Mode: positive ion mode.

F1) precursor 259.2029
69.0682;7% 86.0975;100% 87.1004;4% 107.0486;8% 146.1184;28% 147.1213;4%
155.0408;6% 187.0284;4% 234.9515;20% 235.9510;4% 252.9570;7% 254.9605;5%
C13H27N2O3+; most likely C13H26N2O3 as [M+H]+. No structure assigned. Class: Carboxylic acids and derivatives. This scan alone may not settle the call. (p = 0.92). Retention 3.7 min.
Peaks: 86.0975 C5H12N+ | 107.0486 C7H7O+ | 146.1184 C7H16NO2+
Candidates for C13H26N2O3 [M+H]+, with the chance of each: 0.18 Leu-leu-ome, COC(=O)C(CC(C)C)NC(=O)C(N)CC(C)C | 0.82 not listed

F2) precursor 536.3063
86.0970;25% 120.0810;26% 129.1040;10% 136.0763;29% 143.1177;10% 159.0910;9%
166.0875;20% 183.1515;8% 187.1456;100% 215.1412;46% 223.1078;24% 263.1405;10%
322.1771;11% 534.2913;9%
Ion formula probably C26H42N5O7+. This scan alone may not settle the call. (p = 0.59). Retention 3.8 min.
Peaks: 86.0970 C5H12N+ | 120.0810 C8H10N+ | 129.1040 C6H13N2O+ | 136.0763 C8H10NO+ | 143.1177 C7H15N2O+ | 166.0875 C9H12NO2+ | 187.1456 C9H19N2O2+ | 215.1412 C10H19N2O3+ | 223.1078 C11H15N2O3+ | 263.1405 C14H19N2O3+ | 322.1771 C16H24N3O4+

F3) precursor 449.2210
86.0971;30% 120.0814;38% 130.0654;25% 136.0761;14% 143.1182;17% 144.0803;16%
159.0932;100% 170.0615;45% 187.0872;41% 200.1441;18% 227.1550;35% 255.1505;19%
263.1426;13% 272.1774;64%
Tentatively CCC(C)C(NC(=O)C(N)Cc1c[nH]c2ccccc12)C(=O)NC(CCSC)C(=O)O or a related isomer (C22H32N4O4S, [M+H]+). (p = 0.52). Retention 3.9 min.
Peaks: 86.0971 C5H12N+ | 120.0814 C8H10N+ | 130.0654 C9H8N+ | 136.0761 C8H10NO+ | 143.1182 C7H15N2O+ | 144.0803 C10H10N+ | 159.0932 C10H11N2+ | 187.0872 C11H11N2O+ | 200.1441 C14H18N+ | 227.1550 C15H19N2+ | 272.1774 C16H22N3O+
Candidates for C22H32N4O4S [M+H]+, with the chance of each: 0.15 CSCCC(NC(=O)C(CC(C)C)NC(=O)C(N)Cc1c[nH]c2ccccc12)C(=O)O | 0.14 CCC(C)C(NC(=O)C(N)Cc1c[nH]c2ccccc12)C(=O)NC(CCSC)C(=O)O | 0.71 not listed

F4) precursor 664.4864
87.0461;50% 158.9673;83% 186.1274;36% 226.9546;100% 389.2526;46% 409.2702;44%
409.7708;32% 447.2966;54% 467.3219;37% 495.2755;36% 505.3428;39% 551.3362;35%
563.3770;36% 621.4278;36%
No confident match or formula. Retention 11.6 min.

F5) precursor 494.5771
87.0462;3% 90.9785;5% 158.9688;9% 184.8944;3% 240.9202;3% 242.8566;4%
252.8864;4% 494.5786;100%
Likely inorganic or metal-containing ion. (p = 0.80). Retention 9.6 min.

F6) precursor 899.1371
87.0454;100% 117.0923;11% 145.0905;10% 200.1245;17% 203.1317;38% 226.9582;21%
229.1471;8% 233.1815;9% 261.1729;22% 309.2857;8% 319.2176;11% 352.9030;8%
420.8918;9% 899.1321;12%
Low-mass fragments fit 117.0923 C6H13O2+, 87.0454 C4H7O2+. Retention 10.8 min.

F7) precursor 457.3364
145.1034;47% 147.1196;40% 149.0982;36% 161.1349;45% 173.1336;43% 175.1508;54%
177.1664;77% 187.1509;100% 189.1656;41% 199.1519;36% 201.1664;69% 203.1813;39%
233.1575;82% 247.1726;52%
Ion formula probably C29H45O4+. This scan alone may not settle the call. Much of the strong signal is not assigned to this ion. Retention 6.9 min.

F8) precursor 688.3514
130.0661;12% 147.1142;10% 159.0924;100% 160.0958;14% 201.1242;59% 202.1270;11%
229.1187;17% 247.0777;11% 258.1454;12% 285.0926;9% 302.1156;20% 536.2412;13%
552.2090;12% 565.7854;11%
Low-mass fragments fit 159.0924 C10H11N2+, 130.0661 C9H8N+. Retention 4.8 min.

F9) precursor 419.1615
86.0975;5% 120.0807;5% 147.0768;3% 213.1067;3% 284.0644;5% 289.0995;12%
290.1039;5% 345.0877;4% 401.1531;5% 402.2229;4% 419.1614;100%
Neutral losses: H2O to 401.1531. Tentative formulas, best first: C24H23N2O5+, score 0.83; C16H27N4O7S+, score 0.12. If right, neutral C24H22N2O5, [M+H]+. Assuming C24H23N2O5+: peaks explained: 401.1531 C24H21N2O4+, 345.0877 C20H13N2O4+, 289.0995 C18H13N2O2+, 147.0768 C5H11N2O3+, 120.0807 C8H10N+, 86.0975 C5H12N+. Retention 4.5 min.

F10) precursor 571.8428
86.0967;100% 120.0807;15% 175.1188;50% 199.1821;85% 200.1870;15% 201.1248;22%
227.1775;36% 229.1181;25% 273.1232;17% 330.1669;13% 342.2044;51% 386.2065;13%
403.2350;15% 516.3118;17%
Low-mass fragments fit 86.0967 C5H12N+. Retention 4.5 min.

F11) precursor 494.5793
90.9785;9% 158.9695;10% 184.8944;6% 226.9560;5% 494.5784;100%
Likely inorganic or metal-containing ion. (p = 0.80). Retention 10.2 min.

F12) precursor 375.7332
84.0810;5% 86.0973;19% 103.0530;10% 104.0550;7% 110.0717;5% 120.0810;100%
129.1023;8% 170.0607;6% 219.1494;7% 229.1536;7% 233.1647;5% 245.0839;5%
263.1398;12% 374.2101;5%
Low-mass fragments fit 120.0810 C8H10N+, 86.0973 C5H12N+, 84.0810 C5H10N+. Retention 3.9 min.

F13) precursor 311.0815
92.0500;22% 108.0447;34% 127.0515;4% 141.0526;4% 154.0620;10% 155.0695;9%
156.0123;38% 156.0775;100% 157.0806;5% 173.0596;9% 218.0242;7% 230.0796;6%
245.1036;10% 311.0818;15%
Likely Sulfadimethoxine, COc1cc(NS(=O)(=O)c2ccc(N)cc2)nc(OC)n1 (C12H14N4O4S, [M+H]+). Class: Benzene and substituted derivatives. (p = 0.79). Retention 4.2 min.
Peaks: 92.0500 C6H6N+ from *c1ccc(N)cc1 | 108.0447 C6H6NO+ | 154.0620 C6H8N3O2+ from *Nc1cc(OC)nc(OC)n1 | 156.0123 C6H6NO2S+ from *S(=O)(=O)c1ccc(N)cc1 | 156.0775 C6H10N3O2+ from *Nc1cc(OC)nc(OC)n1 | 218.0242 C6H8N3O4S+ from *S(=O)(=O)Nc1cc(OC)nc(OC)n1 | 245.1036 C12H13N4O2+ | 311.0818 precursor
Candidates for C12H14N4O4S [M+H]+, with the chance of each: 0.79 Sulfadimethoxine, COc1cc(NS(=O)(=O)c2ccc(N)cc2)nc(OC)n1 | 0.09 sulphamoprine, COc1cc(OC)nc(NS(=O)(=O)c2ccc(N)cc2)n1 | 0.05 Sulfadoxine, COc1ncnc(NS(=O)(=O)c2ccc(N)cc2)c1OC | 0.07 not listed

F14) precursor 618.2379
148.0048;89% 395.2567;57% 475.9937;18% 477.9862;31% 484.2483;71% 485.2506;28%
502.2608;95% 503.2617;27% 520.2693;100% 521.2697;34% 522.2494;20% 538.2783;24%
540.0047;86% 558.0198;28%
C26H45NNaO10S2+; most likely C26H45NO10S2 as [M+Na]+. No structure assigned. Class: Steroids and steroid derivatives. (p = 0.98). Retention 4.5 min.
Peaks: 538.2783 C26H43NaO10+•
Candidates for C26H45NO10S2 [M+Na]+, with the chance of each: 0.07 3-Sulfocholyltaurine, CC(CCC(=O)NCCS(=O)(=O)O)C1CCC2C3C(O)CC4CC(OS(=O)(=O)O)CCC4(C)C3CC(O)C12C | 0.03 CC(CCC(=O)NCCS(=O)(=O)O)C1CCC2C3C(OS(=O)(=O)O)CC4CC(O)CCC4(C)C3CC(O)C12C | 0.90 not listed

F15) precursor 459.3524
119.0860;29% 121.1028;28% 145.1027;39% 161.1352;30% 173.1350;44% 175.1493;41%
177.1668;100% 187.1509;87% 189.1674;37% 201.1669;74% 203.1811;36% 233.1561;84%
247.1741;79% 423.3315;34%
Neutral losses: 2 H2O to 423.3315. Low-mass fragments fit 145.1027 C11H13+, 121.1028 C9H13+, 119.0860 C9H11+. Retention 6.9 min.

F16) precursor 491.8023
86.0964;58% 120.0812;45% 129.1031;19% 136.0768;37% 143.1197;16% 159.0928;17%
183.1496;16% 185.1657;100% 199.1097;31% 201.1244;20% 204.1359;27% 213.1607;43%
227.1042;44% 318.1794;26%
Low-mass fragments fit 143.1197 C7H15N2O+, 120.0812 C8H10N+, 86.0964 C5H12N+. Retention 3.8 min.

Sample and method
Organism: Mus musculus
Mass spectrometer: maXis
Preparation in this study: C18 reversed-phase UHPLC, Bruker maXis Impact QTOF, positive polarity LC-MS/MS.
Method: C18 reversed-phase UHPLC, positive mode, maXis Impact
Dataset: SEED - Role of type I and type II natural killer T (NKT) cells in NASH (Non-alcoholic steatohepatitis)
Tags: metabolomics, Non-alcoholic steatohepatitis
